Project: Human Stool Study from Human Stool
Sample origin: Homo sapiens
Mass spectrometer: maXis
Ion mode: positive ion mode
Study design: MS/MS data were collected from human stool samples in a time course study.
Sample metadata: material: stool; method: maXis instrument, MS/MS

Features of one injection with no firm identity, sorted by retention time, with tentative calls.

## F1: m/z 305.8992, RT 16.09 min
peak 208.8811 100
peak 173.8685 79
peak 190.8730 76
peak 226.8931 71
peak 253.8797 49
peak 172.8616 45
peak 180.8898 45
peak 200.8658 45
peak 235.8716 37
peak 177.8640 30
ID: Likely inorganic or metal-containing ion. (p = 0.80)

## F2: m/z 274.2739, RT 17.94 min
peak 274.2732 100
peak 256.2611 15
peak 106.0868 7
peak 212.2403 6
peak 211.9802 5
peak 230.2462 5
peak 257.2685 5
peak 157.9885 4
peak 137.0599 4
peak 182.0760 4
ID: Tentative composition C16H36NO2+.

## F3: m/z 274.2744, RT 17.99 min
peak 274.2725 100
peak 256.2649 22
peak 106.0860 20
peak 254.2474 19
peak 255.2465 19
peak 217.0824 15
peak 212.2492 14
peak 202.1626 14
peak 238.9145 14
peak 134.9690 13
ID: Mass differences fit H2O to 256.2649. Tentative composition C16H36NO2+. Much of the strong signal is not assigned to this ion.

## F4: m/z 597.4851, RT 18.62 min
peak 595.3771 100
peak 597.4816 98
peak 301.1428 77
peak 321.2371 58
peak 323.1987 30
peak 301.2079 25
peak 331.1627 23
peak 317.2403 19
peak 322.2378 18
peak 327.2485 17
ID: No confident formula. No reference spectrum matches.

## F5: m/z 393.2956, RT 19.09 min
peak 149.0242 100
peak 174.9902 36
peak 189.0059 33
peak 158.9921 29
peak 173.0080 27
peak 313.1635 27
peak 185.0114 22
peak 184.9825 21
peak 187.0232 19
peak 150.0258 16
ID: No confident formula. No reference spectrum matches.

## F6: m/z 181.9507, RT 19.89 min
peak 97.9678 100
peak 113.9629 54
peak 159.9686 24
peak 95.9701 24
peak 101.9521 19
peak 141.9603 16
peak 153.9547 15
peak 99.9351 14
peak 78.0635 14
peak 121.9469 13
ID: Likely inorganic or metal-containing ion. This scan alone may not settle the call. (p = 0.78)
